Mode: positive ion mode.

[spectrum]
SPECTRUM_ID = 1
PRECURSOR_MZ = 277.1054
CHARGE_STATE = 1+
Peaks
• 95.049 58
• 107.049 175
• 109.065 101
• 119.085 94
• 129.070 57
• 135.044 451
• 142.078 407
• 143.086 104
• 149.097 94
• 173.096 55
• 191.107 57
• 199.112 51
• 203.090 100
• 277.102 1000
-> By mass alone: 149.097 C10H13O+, 143.086 C11H11+, 119.085 C9H11+, 109.065 C7H9O+, 107.049 C7H7O+. No formula scored well. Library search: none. RT 2.4 min.

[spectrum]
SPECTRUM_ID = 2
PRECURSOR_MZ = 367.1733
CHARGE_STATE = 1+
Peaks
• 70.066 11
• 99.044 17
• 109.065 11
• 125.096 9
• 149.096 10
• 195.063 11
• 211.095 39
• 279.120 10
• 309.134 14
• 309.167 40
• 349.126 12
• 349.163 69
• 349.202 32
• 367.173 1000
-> Mass differences fit H2O to 349.163. By mass alone: 149.096 C10H13O+, 109.065 C7H9O+, 99.044 C5H7O2+, 70.066 C4H8N+. Commonly read as 70.066 (proline immonium), though other structures fit. No formula scored well. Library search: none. RT 2.7 min.

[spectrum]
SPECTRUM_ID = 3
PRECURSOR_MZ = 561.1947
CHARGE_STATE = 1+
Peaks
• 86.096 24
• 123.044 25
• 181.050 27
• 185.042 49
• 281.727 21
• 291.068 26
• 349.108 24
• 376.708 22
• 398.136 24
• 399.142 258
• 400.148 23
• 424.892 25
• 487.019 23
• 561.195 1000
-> Mass differences fit C6H10O5 to 399.142. Main product ions: 399.142 C20H24NaO7+, 291.068 C9H16NaO9+, 185.042 C6H10NaO5+, 181.050 C9H9O4+, 123.044 C7H7O2+. [M+Na]+ of C26H34O12; a weak lead is olivil 4-O-glucopyranoside, COc1cc(CC2(O)COC(c3ccc(OC4OC(CO)C(O)C(O)C4O)c(OC)c3)C2CO)ccc1O or something close to it. RT 2.5 min.

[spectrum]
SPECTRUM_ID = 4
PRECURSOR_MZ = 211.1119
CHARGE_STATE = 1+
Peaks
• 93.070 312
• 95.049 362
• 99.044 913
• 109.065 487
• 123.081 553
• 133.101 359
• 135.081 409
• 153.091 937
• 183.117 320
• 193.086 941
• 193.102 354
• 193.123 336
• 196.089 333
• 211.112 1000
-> Mass differences fit H2O to 193.102, CO to 183.117. By mass alone: 133.101 C10H13+, 93.070 C7H9+. No formula scored well. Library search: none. RT 2.6 min.

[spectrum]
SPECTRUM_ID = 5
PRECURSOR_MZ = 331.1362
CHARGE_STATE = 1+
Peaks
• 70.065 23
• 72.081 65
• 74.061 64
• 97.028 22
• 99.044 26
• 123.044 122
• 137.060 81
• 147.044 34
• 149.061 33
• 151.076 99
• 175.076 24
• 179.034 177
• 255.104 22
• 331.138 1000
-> By mass alone: 151.076 C9H11O2+, 137.060 C8H9O2+, 123.044 C7H7O2+, 74.061 C3H8NO+, 72.081 C4H10N+. No formula scored well. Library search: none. RT 2.5 min.

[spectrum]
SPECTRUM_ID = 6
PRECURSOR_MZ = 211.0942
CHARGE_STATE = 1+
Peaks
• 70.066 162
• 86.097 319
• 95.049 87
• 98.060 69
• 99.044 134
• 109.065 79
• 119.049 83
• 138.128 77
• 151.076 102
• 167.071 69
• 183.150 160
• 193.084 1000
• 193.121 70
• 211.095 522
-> Mass differences fit H2O to 193.084. By mass alone: 99.044 C5H7O2+, 70.066 C4H8N+. Commonly read as 70.066 (proline immonium), though other structures fit. No formula scored well. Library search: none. RT 2.4 min.

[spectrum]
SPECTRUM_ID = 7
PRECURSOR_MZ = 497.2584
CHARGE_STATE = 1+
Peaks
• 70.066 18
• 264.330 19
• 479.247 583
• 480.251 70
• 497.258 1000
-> Best ion formula, uncertain: C20H42NaO12+. Another ion of the same compound would help confirm this. RT 2.6 min.

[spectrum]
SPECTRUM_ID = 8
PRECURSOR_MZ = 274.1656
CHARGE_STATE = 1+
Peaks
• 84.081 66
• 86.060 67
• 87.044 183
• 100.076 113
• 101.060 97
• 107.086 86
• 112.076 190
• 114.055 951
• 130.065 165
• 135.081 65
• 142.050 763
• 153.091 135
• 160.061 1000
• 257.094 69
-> By mass alone: 160.061 C6H10NO4+, 142.050 C6H8NO3+, 114.055 C5H8NO2+, 112.076 C6H10NO+, 87.044 C4H7O2+. No formula scored well. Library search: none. RT 2.5 min.

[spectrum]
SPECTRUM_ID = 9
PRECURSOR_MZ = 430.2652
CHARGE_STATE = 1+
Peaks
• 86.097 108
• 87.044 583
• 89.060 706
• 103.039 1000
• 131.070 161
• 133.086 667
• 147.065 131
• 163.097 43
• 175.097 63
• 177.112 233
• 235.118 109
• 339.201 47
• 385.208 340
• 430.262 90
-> Mass differences fit C2H7N to 385.208. Tentatively CCOC(=O)COCCOCCOCCOCCOCCOCCOCCO (C18H36O10, [M+NH4]+). Class: Carboxylic acids and derivatives. RT 2.5 min.
Candidates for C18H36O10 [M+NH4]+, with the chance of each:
  CCOC(=O)COCCOCCOCCOCCOCCOCCOCCO 0.69
  COC(=O)CCOCCOCCOCCOCCOCCOCCOCCO 0.05
  none of these 0.26

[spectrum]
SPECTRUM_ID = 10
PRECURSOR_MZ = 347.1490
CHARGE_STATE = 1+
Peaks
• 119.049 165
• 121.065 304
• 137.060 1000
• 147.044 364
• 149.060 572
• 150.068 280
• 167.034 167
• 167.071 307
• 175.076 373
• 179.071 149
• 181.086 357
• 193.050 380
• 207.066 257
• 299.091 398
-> Ion C19H23O6+, likely [M+H]+ of C19H22O6; structure open. RT 2.5 min.

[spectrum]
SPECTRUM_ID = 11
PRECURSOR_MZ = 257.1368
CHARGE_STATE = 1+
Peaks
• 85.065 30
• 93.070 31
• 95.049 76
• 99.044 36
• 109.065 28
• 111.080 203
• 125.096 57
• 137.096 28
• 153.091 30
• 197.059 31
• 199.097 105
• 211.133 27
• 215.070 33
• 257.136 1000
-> By mass alone: 111.080 C7H11O+, 99.044 C5H7O2+, 95.049 C6H7O+, 93.070 C7H9+, 85.065 C5H9O+. No formula scored well. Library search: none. RT 2.6 min.

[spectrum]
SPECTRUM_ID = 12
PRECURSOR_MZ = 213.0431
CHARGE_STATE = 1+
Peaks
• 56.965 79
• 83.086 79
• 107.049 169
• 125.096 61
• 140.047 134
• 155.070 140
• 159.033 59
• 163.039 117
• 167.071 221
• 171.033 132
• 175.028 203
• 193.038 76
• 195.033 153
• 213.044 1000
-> Mass differences fit H2O to 195.033, C2H2O to 171.033. By mass alone: 107.049 C7H7O+. No formula scored well. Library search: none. RT 2.7 min.

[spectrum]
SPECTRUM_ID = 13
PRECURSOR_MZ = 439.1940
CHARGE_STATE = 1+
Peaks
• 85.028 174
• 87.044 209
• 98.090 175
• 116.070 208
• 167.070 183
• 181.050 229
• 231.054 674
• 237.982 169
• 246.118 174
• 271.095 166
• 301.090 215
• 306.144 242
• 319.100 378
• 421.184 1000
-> Mass differences fit H2O to 421.184. By mass alone: 116.070 C5H10NO2+, 87.044 C4H7O2+, 85.028 C4H5O2+. No formula scored well. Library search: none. RT 2.7 min.

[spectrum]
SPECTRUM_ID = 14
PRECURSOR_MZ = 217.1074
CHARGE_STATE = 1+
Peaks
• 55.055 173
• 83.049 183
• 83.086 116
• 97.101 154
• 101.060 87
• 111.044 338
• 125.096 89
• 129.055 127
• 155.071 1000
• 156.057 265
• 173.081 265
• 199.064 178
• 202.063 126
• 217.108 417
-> Mass differences fit C6H10O5 to 55.055. Assigned ions: 173.081 C8H13O4+, 155.071 C8H11O3+, 111.044 C6H7O2+. Best ion formula, uncertain: C10H17O5+. RT 2.8 min.
Candidates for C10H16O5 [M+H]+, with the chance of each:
  Lactone G (AA-DEG), O=C1CCCCC(=O)OCCOCCO1 0.18
  none of these 0.82

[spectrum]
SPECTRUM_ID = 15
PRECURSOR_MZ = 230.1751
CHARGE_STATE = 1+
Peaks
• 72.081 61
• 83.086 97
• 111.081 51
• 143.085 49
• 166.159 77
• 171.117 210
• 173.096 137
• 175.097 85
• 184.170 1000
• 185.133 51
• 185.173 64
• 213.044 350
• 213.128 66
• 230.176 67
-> Mass differences fit CH2O2 to 184.170. Ion C12H24NO3+, likely [M+H]+ of C12H23NO3; structure open. RT 2.7 min.

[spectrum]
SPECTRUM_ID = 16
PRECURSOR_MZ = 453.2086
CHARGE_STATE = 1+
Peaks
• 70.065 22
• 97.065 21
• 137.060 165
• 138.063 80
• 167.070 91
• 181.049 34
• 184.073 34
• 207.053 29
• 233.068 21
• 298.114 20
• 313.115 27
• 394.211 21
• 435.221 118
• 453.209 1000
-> By mass alone: 97.065 C6H9O+, 70.065 C4H8N+. No formula scored well. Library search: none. RT 2.6 min.

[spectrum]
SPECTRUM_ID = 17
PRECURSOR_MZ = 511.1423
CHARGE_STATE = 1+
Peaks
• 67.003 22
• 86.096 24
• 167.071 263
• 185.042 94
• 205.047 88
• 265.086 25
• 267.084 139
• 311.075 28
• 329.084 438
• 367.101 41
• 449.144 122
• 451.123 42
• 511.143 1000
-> [M+Na]+ of C21H28O13; a weak lead is COC(=O)c1ccc(OC2OC(COC(=O)CC(C)(O)CC(=O)O)C(O)C(O)C2O)c(OC)c1 or something close to it. RT 2.6 min.
Candidates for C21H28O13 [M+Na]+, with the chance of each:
  COC(=O)c1ccc(OC2OC(COC(=O)CC(C)(O)CC(=O)O)C(O)C(O)C2O)c(OC)c1 0.67
  none of these 0.33

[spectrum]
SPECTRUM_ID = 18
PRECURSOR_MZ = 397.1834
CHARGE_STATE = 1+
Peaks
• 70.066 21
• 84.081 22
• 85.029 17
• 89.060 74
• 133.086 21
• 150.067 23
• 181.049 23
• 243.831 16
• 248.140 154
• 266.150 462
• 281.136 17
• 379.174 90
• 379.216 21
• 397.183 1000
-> Mass differences fit H2O to 379.174. Best ion formula, uncertain: C18H30NaO8+. This scan alone may not settle the call. RT 2.6 min.

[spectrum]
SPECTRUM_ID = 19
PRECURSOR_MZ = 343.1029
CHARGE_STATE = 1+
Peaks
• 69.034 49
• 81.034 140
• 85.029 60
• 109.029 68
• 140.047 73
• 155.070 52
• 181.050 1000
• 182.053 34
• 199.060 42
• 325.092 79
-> Mass differences fit C6H10O5 to 181.050. [M+H-H2O]+ of C15H20O10; a weak lead is COc1cc(C(=O)OCC2OC(O)C(O)C(O)C2O)cc(OC)c1O or something close to it. Class: Tannins. RT 2.5 min.
Candidates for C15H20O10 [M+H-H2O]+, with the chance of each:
  COc1cc(C(=O)OCC2OC(O)C(O)C(O)C2O)cc(OC)c1O 0.41
  Benzoic acid + 1O, 2MeO, O-Hex, COc1cc(C(=O)OC2OC(CO)C(O)C(O)C2O)cc(OC)c1O 0.05
  none of these 0.54

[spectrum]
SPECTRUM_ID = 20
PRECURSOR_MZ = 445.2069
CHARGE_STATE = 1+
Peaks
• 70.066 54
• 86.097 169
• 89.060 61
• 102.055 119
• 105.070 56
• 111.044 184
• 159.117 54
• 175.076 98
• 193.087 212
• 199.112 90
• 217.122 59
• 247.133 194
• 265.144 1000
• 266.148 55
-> Mass differences fit C6H12O6 to 265.144. By mass alone: 111.044 C6H7O2+, 105.070 C8H9+, 102.055 C4H8NO2+, 89.060 C4H9O2+, 86.097 C5H12N+. Commonly read as 86.097 (leucine or isoleucine immonium), though other structures fit. No formula scored well. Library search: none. RT 2.6 min.

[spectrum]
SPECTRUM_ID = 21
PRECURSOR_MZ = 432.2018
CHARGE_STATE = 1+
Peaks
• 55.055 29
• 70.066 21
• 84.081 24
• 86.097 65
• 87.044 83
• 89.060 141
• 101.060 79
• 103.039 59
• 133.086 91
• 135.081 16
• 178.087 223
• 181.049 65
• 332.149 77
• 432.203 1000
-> By mass alone: 133.086 C6H13O3+, 101.060 C5H9O2+, 89.060 C4H9O2+, 87.044 C4H7O2+, 86.097 C5H12N+. Commonly read as 133.086 (polyethylene glycol unit), 89.060 (polyethylene glycol unit), 86.097 (leucine or isoleucine immonium), though other structures fit. Candidate ion formulas, none certain: C23H30NO7+, score 0.89. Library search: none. RT 2.5 min.

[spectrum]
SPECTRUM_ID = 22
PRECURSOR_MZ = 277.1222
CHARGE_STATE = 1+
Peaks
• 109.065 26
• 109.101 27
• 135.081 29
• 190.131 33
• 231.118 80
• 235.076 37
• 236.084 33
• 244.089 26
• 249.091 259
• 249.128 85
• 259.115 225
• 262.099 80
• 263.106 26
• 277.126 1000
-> Mass differences fit CO to 249.128, C2H4 to 249.091, C3H6 to 235.076, CH2O2 to 231.118. By mass alone: 109.101 C8H13+, 109.065 C7H9O+. No formula scored well. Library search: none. RT 2.8 min.

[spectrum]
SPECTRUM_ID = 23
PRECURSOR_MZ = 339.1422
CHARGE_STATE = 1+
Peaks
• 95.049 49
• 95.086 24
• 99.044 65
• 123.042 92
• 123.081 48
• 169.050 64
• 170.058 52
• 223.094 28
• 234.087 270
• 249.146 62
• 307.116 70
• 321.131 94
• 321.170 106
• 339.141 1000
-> Mass differences fit H2O to 321.131, CH4O to 307.116. Best ion formula, uncertain: C15H24NaO7+. This scan alone may not settle the call. RT 2.8 min.

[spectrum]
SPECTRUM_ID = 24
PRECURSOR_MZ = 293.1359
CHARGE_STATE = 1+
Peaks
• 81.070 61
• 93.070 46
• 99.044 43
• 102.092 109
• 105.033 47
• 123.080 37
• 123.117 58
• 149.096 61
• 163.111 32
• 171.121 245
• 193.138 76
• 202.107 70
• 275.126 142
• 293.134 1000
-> Mass differences fit H2O to 275.126. By mass alone: 149.096 C10H13O+, 123.117 C9H15+, 102.092 C5H12NO+, 93.070 C7H9+, 81.070 C6H9+. No formula scored well. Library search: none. RT 2.5 min.

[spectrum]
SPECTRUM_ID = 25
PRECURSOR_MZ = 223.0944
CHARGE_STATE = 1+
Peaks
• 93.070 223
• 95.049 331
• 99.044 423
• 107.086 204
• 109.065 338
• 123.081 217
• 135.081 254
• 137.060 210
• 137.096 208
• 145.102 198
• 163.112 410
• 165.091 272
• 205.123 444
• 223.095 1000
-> Ion C10H16NaO4+, likely [M+Na]+ of C10H16O4; structure open. This scan alone may not settle the call. RT 2.8 min.

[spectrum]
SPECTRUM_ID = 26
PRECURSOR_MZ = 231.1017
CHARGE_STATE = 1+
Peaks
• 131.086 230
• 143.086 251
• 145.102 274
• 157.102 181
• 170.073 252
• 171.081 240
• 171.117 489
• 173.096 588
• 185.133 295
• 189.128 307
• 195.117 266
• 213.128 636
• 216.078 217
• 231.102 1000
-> Mass differences fit C2H4O2 to 171.081, C2H2O3 to 157.102, C3H2O3 to 145.102. Fragment formulas: 173.096 C12H13O+, 145.102 C11H13+, 143.086 C11H11+. Ion C14H15O3+, likely [M+H]+ of C14H14O3; structure open. RT 2.8 min.
Candidates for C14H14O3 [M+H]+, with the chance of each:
  Aucuparin, COc1cc(-c2ccccc2)cc(OC)c1O 0.22
  none of these 0.78

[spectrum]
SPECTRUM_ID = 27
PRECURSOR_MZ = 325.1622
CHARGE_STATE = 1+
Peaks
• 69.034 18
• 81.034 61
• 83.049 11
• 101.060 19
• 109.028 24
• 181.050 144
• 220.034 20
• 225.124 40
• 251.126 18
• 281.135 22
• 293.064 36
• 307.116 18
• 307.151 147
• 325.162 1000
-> Mass differences fit H2O to 307.151. Best ion formula, uncertain: C15H26NaO6+. Another ion of the same compound would help confirm this. RT 2.5 min.

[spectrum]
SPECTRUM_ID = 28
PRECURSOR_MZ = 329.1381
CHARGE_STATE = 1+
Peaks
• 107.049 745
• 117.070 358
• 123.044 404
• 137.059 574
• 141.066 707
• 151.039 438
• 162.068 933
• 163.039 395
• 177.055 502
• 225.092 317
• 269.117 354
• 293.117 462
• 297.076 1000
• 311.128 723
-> Mass differences fit H2O to 311.128, 2 H2O to 293.117, C2H4O2 to 269.117. By mass alone: 141.066 C6H9N2O2+, 117.070 C9H9+, 107.049 C7H7O+. No formula scored well. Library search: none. RT 2.6 min.

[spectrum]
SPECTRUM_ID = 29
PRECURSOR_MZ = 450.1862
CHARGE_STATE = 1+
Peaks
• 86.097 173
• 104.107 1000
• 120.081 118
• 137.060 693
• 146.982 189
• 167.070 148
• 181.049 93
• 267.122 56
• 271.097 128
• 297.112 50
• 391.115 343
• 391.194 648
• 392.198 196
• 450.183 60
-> Fragments: 391.115 C14H25NaO9P+, 137.060 C8H9O2+, 104.107 C5H14NO+. Probably LPC 9:1;O2, C17H34NO9P, as [M+Na]+. RT 2.7 min.

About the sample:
Organism: Homo sapiens
MS platform: Q Exactive
Preparation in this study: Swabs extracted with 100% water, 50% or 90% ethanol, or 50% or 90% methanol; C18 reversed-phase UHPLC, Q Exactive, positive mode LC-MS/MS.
Sample metadata: extract: 90% ethanol; method: C18 RP-UHPLC Q Exactive positive; material: feces; swab type: S3
Project: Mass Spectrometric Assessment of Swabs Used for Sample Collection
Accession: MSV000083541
